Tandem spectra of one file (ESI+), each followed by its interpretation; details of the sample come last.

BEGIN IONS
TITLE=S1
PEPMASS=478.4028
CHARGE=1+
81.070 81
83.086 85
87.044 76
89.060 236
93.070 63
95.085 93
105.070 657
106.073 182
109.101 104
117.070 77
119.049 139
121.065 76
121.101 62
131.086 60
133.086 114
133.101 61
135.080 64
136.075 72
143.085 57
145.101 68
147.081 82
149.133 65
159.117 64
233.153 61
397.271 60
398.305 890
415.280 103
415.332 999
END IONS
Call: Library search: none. No formula scored well. Fragments with one fitting formula: 159.117 C12H15+, 149.133 C11H17+, 145.101 C11H13+, 143.085 C11H11+, 131.086 C10H11+, 121.101 C9H13+, 117.070 C9H9+, 109.101 C8H13+, 105.070 C8H9+, 95.085 C7H11+, 93.070 C7H9+, 89.060 C4H9O2+, 87.044 C4H7O2+, 83.086 C6H11+, 81.070 C6H9+. Possible markers: 89.060 (polyethylene glycol unit). Observed at 5.9 min.

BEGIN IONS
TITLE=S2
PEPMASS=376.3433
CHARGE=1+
81.070 434 C6H9+
83.086 249 C6H11+
93.070 190 C7H9+
95.016 184
95.085 364 C7H11+
97.101 235 C7H13+
107.086 180 C8H11+
109.101 305 C8H13+
111.117 152 C8H15+
121.101 161 C9H13+
123.117 154 C9H15+
133.101 191
135.117 269 C10H15+
147.117 154 C11H15+
149.133 201 C11H17+
163.148 119 C12H19+
165.164 111 C12H21+
171.084 258
175.149 123 C13H19+
179.179 114 C13H23+
211.206 121
245.227 589 C18H29+
263.237 999 C18H31O+
295.264 451 C19H35O2+ (C2H11NO2 lost)
313.273 385 C19H37O3+ (C2H9NO lost)
323.240 426
341.251 838
359.064 145
END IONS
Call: Ion C21H46NO4+, likely [M+NH4]+ of C21H42O4; structure open. Likely class: Fatty Acyls. Confidence 0.92. Observed at 5.9 min.
Structure candidates for C21H42O4 [M+NH4]+, most likely first: methyl 9,10-dimethoxyoctadecanoate, CCCCCCCCC(OC)C(CCCCCCCC(=O)OC)OC, p=0.06 | CCCCCCC(CCC(CCCCCCCC(=O)OC)OC)OC (in silico), p=0.05 | none of these, p=0.89

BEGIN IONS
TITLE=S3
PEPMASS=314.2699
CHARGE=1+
81.070 108 C6H9+
83.086 68 C6H11+
85.065 62 C5H9O+
93.070 52 C7H9+
95.049 129 C6H7O+
95.086 206 C7H11+
97.101 59 C7H13+
98.984 93
100.989 69
107.085 64 C8H11+
109.101 207 C8H13+
111.080 47 C7H11O+
119.086 44 C9H11+
121.101 87 C9H13+
123.117 108 C9H15+
133.101 49
135.117 82 C10H15+
137.096 72 C9H13O+
137.133 51 C10H17+
147.117 43 C11H15+
149.132 124 C11H17+
203.179 45 C15H23+
221.189 82 C15H25O+ (C3H11NO2 lost)
233.226 86 C17H29+ (CH7NO3 lost)
243.212 60 C18H27+ (H9NO3 lost)
261.222 131 C18H29O+ (2 H2O + NH3 lost)
279.232 999 C18H31O2+ (H2O + NH3 lost)
297.243 162 C18H33O3+ (NH3 lost)
END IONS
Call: Ion C18H36NO3+, likely [M+NH4]+ of C18H32O3; structure open. Confidence 0.95. Observed at 5.9 min.

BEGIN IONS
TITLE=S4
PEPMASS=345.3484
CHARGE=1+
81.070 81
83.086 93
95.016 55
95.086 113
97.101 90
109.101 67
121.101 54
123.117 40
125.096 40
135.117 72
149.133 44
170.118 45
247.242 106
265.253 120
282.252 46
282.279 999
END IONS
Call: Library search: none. Formula candidates: C20H45N2O2+ (score 0.09, explains 80%). Fragments with one fitting formula: 135.117 C10H15+, 121.101 C9H13+, 109.101 C8H13+, 97.101 C7H13+, 95.086 C7H11+, 83.086 C6H11+, 81.070 C6H9+. Observed at 6.0 min.

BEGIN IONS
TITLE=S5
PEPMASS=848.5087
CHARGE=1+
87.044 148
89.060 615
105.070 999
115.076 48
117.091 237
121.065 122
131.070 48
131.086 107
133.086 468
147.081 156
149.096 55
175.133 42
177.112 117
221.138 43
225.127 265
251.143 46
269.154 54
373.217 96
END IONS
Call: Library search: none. No formula scored well. Fragments with one fitting formula: 149.096 C10H13O+, 131.086 C10H11+, 121.065 C8H9O+, 117.091 C6H13O2+, 105.070 C8H9+, 89.060 C4H9O2+, 87.044 C4H7O2+. Possible markers: 89.060 (polyethylene glycol unit). Observed at 6.0 min.

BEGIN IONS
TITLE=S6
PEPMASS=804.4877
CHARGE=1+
87.044 204 C4H7O2+
89.060 679
91.891 43
105.070 999 C8H9+
117.091 42 C6H13O2+
121.065 116 C8H9O+
131.071 41 C6H11O3+
131.086 96 C10H11+
133.086 426
147.080 127 C10H11O+
177.112 119
196.170 64 C12H22NO+
225.128 246 C16H17O+
251.143 48 C18H19O+
269.155 68 C18H21O2+
373.217 65 C26H29O2+
END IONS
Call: Ion C44H70NO12+, likely [M+NH4]+ of C44H66O12; structure open. Confidence 0.71. Observed at 6.0 min.

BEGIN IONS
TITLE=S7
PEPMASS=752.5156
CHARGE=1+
87.044 436 C4H7O2+
89.060 999 C4H9O2+
97.065 49 C6H9O+
99.080 43 C6H11O+
107.070 64 C4H11O3+
109.101 51 C8H13+
115.076 101 C6H11O2+
117.091 260 C6H13O2+
121.065 210 C8H9O+
131.070 76 C6H11O3+
133.086 764
147.080 139 C10H11O+
149.097 56 C10H13O+
162.122 50
163.112 49 C11H15O+
165.091 108 C10H13O2+
167.108 45 C10H15O2+
175.096 62 C8H15O4+
175.133 89 C9H19O3+
177.112 161 C8H17O4+
181.854 41
221.138 57 C10H21O5+
227.201 124 C14H27O2+
233.192 280
277.216 332 C18H29O2+
321.244 87 C20H33O3+
735.485 92
752.517 129 C38H74NO13+ precursor
END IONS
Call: Tentatively CC(C)(C)CC(C)(C)c1ccc(OCCOCCOCCOCCOCCOCCOCCOCCOCCOCCOCCOCCO)cc1 (C38H70O13, [M+NH4]+). Confidence 0.57. Observed at 6.0 min.
Structure candidates for C38H70O13 [M+NH4]+, most likely first: CC(C)(C)CC(C)(C)c1ccc(OCCOCCOCCOCCOCCOCCOCCOCCOCCOCCOCCOCCO)cc1, p=0.57 | CCCCCCCCc1ccc(OCCOCCOCCOCCOCCOCCOCCOCCOCCOCCOCCOCCO)cc1, p=0.08 | none of these, p=0.35

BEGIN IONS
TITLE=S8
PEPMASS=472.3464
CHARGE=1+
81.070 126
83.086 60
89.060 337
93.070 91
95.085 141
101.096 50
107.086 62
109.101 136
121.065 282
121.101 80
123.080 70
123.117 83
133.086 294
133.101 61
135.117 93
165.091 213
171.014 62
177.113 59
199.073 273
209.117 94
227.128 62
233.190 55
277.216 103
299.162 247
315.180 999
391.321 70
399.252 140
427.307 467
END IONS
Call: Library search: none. No formula scored well. Fragments with one fitting formula: 135.117 C10H15+, 123.117 C9H15+, 123.080 C8H11O+, 121.101 C9H13+, 121.065 C8H9O+, 109.101 C8H13+, 107.086 C8H11+, 95.085 C7H11+, 93.070 C7H9+, 89.060 C4H9O2+, 83.086 C6H11+, 81.070 C6H9+. Possible markers: 89.060 (polyethylene glycol unit). Observed at 6.0 min.

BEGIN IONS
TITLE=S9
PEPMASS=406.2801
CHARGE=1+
111.008 43 C5H3O3+
129.018 999 C5H5O4+
157.013 71 C6H5O5+
167.056 52 C5H11O6+
185.081 985 C9H13O4+
223.064 123
225.044 68
259.154 365 C13H23O5+
283.264 58 C18H35O2+
299.062 71
END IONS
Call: Tentatively CCCCCCOC(=O)C(O)(CC(=O)OCCCC)CC(=O)OCCCC or a related isomer (C20H36O7, [M+NH4]+). Likely class: Carboxylic acids and derivatives. Confidence 0.52. Observed at 6.0 min.
Structure candidates for C20H36O7 [M+NH4]+, most likely first: CCCCCCOC(=O)C(O)(CC(=O)OCCCC)CC(=O)OCCCC, p=0.25 | CCCCCCOC(=O)CC(O)(CC(=O)OCCCC)C(=O)OCCCC (in silico), p=0.10 | none of these, p=0.65

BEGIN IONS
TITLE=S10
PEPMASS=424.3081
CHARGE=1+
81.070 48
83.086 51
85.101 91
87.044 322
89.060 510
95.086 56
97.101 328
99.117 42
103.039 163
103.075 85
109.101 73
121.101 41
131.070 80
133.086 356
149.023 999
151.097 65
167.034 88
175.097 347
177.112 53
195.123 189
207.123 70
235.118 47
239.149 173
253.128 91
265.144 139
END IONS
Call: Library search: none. No formula scored well. Fragments with one fitting formula: 131.070 C6H11O3+, 109.101 C8H13+, 103.075 C5H11O2+, 103.039 C4H7O3+, 97.101 C7H13+, 95.086 C7H11+, 89.060 C4H9O2+, 87.044 C4H7O2+, 85.101 C6H13+, 83.086 C6H11+. Possible markers: 89.060 (polyethylene glycol unit). Observed at 6.1 min.

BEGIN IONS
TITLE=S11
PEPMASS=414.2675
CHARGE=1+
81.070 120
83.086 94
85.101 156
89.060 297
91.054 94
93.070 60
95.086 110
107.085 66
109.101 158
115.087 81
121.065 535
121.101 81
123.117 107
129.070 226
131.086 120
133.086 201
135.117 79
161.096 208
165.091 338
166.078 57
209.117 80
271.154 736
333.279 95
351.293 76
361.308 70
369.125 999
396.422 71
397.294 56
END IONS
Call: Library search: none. No formula scored well. Fragments with one fitting formula: 135.117 C10H15+, 131.086 C10H11+, 129.070 C10H9+, 123.117 C9H15+, 121.101 C9H13+, 121.065 C8H9O+, 115.087 C5H11N2O+, 109.101 C8H13+, 107.085 C8H11+, 95.086 C7H11+, 93.070 C7H9+, 91.054 C7H7+, 89.060 C4H9O2+, 85.101 C6H13+, 83.086 C6H11+, 81.070 C6H9+. Possible markers: 89.060 (polyethylene glycol unit). Observed at 6.1 min.

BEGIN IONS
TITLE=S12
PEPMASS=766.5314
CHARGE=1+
85.101 138 C6H13+
87.044 290 C4H7O2+
89.060 999 C4H9O2+
91.058 59
117.091 47 C6H13O2+
121.065 161 C8H9O+
131.071 98 C6H11O3+
133.086 675
135.081 71 C9H11O+
147.081 110 C10H11O+
149.097 62 C10H13O+
165.092 53 C10H13O2+
175.097 92 C8H15O4+
177.112 180 C8H17O4+
247.206 222 C17H27O+
273.222 42 C19H29O+
291.232 328 C19H31O2+
335.260 72 C21H35O3+
749.500 49
766.529 73 C39H76NO13+ precursor
END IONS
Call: Tentatively CCCCCCCCCc1ccc(OCCOCCOCCOCCOCCOCCOCCOCCOCCOCCOCCOCCO)cc1 or a related isomer (C39H72O13, [M+NH4]+). Confidence 0.52. Observed at 6.1 min.
Structure candidates for C39H72O13 [M+NH4]+, most likely first: CCCCCCCCCc1ccc(OCCOCCOCCOCCOCCOCCOCCOCCOCCOCCOCCOCCO)cc1, p=0.33 | CCCCCCC(C)(C)c1ccc(OCCOCCOCCOCCOCCOCCOCCOCCOCCOCCOCCOCCO)cc1, p=0.04 | none of these, p=0.63

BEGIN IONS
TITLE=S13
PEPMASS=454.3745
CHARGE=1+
85.101 88 C6H13+
89.060 999 C4H9O2+
133.086 626
149.023 76
177.112 189 C8H17O4+
195.123 67 C8H19O5+
239.149 52 C10H23O6+
283.175 576 C12H27O7+
END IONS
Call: Tentatively CCCCCCCCCCCOCCOCCOCCOCCOCCOCCO or a related isomer (C23H48O7, [M+NH4]+). Likely class: Organooxygen compounds. Confidence 0.65. Observed at 6.1 min.
Structure candidates for C23H48O7 [M+NH4]+, most likely first: CCCCCCCCCCCOCCOCCOCCOCCOCCOCCO, p=0.65 | none of these, p=0.35

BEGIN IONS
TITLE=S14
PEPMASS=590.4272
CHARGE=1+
85.101 179 C6H13+
87.044 144 C4H7O2+
89.060 999
121.065 234 C8H9O+
131.071 56 C6H11O3+
133.086 770
135.081 56 C9H11O+
147.080 121 C10H11O+
149.024 55 C8H5O3+
149.096 86 C10H13O+
163.112 43 C11H15O+
165.091 170 C10H13O2+
177.113 200
209.117 76 C12H17O3+
221.139 51
247.206 270 C17H27O+
291.232 377 C19H31O2+
335.259 96
447.259 102 C22H39O9+
573.401 208 C31H57O9+ (NH3 lost)
590.431 84 C31H60NO9+ precursor
END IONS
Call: Tentatively CCCCCCCCCc1ccc(OCCOCCOCCOCCOCCOCCOCCOCCO)cc1 or a related isomer (C31H56O9, [M+NH4]+). Likely class: Phenol ethers. Confidence 0.52. Observed at 6.2 min.
Structure candidates for C31H56O9 [M+NH4]+, most likely first: CCCCCCCCCc1ccc(OCCOCCOCCOCCOCCOCCOCCOCCO)cc1, p=0.30 | CCCCCCC(C)(C)c1ccc(OCCOCCOCCOCCOCCOCCOCCOCCO)cc1, p=0.20 | none of these, p=0.50

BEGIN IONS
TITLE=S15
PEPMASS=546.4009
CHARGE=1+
85.101 234 C6H13+
87.044 144 C4H7O2+
89.060 999
93.070 53 C7H9+
121.065 341 C8H9O+
133.086 794
135.081 74 C9H11O+
147.081 141 C10H11O+
149.096 66 C10H13O+
163.113 40 C11H15O+
165.091 262 C10H13O2+
177.112 238
191.108 56 C12H15O2+
209.117 139 C12H17O3+
247.206 250 C17H27O+
291.232 369 C19H31O2+
335.259 87
403.233 210 C20H35O8+
529.374 242 C29H53O8+ (NH3 lost)
END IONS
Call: Tentatively CCCCCCCCCc1ccc(OCCOCCOCCOCCOCCOCCOCCO)cc1 or a related isomer (C29H52O8, [M+NH4]+). Likely class: Benzene and substituted derivatives. Confidence 0.52. Observed at 6.2 min.
Structure candidates for C29H52O8 [M+NH4]+, most likely first: CCCCCCCCCc1ccc(OCCOCCOCCOCCOCCOCCOCCO)cc1, p=0.22 | CCCCCCC(C)(C)c1ccc(OCCOCCOCCOCCOCCOCCOCCO)cc1, p=0.18 | none of these, p=0.60

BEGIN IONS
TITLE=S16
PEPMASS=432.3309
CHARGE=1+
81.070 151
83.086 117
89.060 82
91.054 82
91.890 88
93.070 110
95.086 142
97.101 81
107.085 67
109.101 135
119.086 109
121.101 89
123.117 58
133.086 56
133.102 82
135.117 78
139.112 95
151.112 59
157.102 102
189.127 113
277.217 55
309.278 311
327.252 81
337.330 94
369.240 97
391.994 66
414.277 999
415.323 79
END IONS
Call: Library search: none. No formula scored well. Fragments with one fitting formula: 157.102 C12H13+, 151.112 C10H15O+, 139.112 C9H15O+, 135.117 C10H15+, 123.117 C9H15+, 121.101 C9H13+, 119.086 C9H11+, 109.101 C8H13+, 107.085 C8H11+, 97.101 C7H13+, 95.086 C7H11+, 93.070 C7H9+, 91.054 C7H7+, 89.060 C4H9O2+, 83.086 C6H11+, 81.070 C6H9+. Observed at 6.2 min.

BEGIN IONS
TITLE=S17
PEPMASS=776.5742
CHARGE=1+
87.044 135 C4H7O2+
89.060 999 C4H9O2+
133.086 678
177.112 199 C8H17O4+
591.359 92 C26H55O14+
END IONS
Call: Ion formula probably C38H82NO14+. Likely class: Organooxygen compounds. Confidence 0.50. Observed at 6.2 min.
Structure candidates for C38H78O14 [M+NH4]+, most likely first: CCCCCCCCCCCCOCCOCCOCCOCCOCCOCCOCCOCCOCCOCCOCCOCCOCCO, p=0.42 | none of these, p=0.58

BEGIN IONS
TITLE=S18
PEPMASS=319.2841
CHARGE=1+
89.060 999
107.070 60 C4H11O3+
133.086 146
151.097 725 C6H15O4+
END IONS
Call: Ion C18H39O4+, likely [M+H]+ of C18H38O4; structure open. Likely class: Organooxygen compounds. Confidence 0.99. Observed at 6.3 min.
Structure candidates for C18H38O4 [M+H]+, most likely first: Triethylene Glycol Monododecyl Ether, CCCCCCCCCCCCOCCOCCOCCO, p=0.30 | none of these, p=0.70

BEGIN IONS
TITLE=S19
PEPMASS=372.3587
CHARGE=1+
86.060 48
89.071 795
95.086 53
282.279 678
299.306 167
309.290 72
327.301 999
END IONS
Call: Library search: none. Formula candidates: C21H46N3O2+ (score 0.11, explains 91%). Precursor loses C2H7N to 327.301. Fragments with one fitting formula: 95.086 C7H11+, 89.071 C3H9N2O+. Observed at 6.3 min.

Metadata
Acquired on: Q Exactive
Study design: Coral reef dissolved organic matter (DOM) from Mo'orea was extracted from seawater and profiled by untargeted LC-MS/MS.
Method: Q Exactive LC-MS/MS, PPL extract
Run type: blank
Study: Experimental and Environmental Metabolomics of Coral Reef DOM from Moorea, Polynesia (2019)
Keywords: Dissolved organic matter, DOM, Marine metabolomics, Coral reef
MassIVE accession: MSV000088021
